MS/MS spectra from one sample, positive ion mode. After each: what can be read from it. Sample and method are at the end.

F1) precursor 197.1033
x=57.034 y=20 C3H5O+
x=57.071 y=4 C4H9+
x=69.034 y=5 C4H5O+
x=69.070 y=7 C5H9+
x=72.045 y=9 C3H6NO+
x=72.081 y=9 C4H10N+
x=74.097 y=100
x=83.086 y=9 C6H11+
x=96.056 y=8 C4H6N3+
x=98.060 y=5 C5H8NO+
x=100.076 y=32 C5H10NO+
x=107.086 y=5
x=113.082 y=53 C4H9N4+
x=126.016 y=8
x=137.082 y=27 C6H9N4+
x=152.032 y=16
x=155.093 y=46 C6H11N4O+
x=164.031 y=9
x=165.055 y=22 C7H7N3O2+•
x=172.097 y=8
x=179.092 y=30 C8H11N4O+
x=197.103 y=13 C8H13N4O2+ (precursor)
Ion C8H13N4O2+, likely [M+H]+ of C8H12N4O2; structure open. RT = 862 s

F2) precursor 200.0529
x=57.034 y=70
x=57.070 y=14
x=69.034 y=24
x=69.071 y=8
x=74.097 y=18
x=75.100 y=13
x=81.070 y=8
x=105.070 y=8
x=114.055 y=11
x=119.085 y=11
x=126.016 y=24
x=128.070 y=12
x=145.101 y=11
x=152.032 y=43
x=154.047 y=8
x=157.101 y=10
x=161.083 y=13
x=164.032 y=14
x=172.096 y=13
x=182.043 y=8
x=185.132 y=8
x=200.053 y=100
Losses from the precursor: H2O to 182.043, 2 H2O to 164.032, CH2O2 to 154.047. Fragments with one fitting formula: 114.055 C5H8NO2+, 69.034 C4H5O+. Formula: undetermined. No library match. RT = 863 s

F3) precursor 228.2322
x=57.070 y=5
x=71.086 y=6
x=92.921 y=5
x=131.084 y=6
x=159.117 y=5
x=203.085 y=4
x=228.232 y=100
Ion formula probably C14H30NO+. RT = 864 s

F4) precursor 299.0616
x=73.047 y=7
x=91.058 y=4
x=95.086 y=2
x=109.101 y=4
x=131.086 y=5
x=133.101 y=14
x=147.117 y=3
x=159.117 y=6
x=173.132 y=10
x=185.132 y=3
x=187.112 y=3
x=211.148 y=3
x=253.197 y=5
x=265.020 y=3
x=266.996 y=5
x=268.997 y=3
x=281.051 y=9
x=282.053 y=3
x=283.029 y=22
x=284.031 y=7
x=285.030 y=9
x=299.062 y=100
Likely metal adduct ion. This scan alone may not settle the call. RT = 865 s

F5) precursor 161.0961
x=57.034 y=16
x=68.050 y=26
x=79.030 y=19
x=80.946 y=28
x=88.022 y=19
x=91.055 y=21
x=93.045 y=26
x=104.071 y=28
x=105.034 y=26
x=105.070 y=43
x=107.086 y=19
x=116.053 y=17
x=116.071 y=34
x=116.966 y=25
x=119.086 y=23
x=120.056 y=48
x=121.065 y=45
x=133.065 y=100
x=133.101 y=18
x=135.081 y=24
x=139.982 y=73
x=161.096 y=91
Losses from the precursor: CO to 133.101, C2H4 to 133.065, C2H2O to 119.086, C4H8 to 105.034. Fragments with one fitting formula: 135.081 C9H11O+, 133.101 C10H13+, 133.065 C9H9O+, 121.065 C8H9O+, 120.056 C6H6N3+, 119.086 C9H11+, 107.086 C8H11+, 105.070 C8H9+, 93.045 C5H5N2+, 91.055 C7H7+, 57.034 C3H5O+. Possible markers: 91.055 (benzyl or tropylium). Formula: undetermined. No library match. RT = 869 s

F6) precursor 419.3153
x=57.071 y=55 C4H9+
x=71.086 y=100 C5H11+
x=72.089 y=8
x=78.079 y=4
x=85.102 y=46 C6H13+
x=87.118 y=4 C6H15+
x=146.864 y=4
x=149.023 y=85 C8H5O3+
x=150.028 y=6
x=290.784 y=4
Ion C26H43O4+, likely [M+H]+ of C26H42O4; structure open. Likely class: Benzene and substituted derivatives. RT = 872 s.
Candidates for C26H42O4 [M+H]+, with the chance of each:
Diisononyl phthalate, CC(C)CCCCCCOC(=O)c1ccccc1C(=O)OCCCCCCC(C)C (30%)
Bis(3,5,5-trimethylhexyl) phthalate, CC(CCOC(=O)c1ccccc1C(=O)OCCC(C)CC(C)(C)C)CC(C)(C)C (5%)
bis(2,4-dimethylheptyl) benzene-1,2-dicarboxylate, CCCC(C)CC(C)COC(=O)c1ccccc1C(=O)OCC(C)CC(C)CCC (3%)
something else (62%)

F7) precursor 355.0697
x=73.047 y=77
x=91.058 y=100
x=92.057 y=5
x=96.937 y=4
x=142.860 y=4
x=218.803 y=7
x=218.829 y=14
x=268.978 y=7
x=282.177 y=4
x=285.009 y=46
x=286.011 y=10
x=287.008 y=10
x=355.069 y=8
Likely siloxane background ion. RT = 883 s

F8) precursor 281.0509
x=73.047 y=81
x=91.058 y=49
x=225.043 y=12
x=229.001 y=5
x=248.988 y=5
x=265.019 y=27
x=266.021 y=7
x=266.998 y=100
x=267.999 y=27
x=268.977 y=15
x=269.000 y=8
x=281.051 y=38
Likely siloxane background ion. RT = 883 s

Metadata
Instrument: Q Exactive HF
Study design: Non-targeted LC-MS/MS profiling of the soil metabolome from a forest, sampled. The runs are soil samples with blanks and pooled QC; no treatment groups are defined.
Run type: blank
Dataset: Tuebingen Forest Soil Meta-Metabolome
Keywords: Soil, Meta-Metabolome
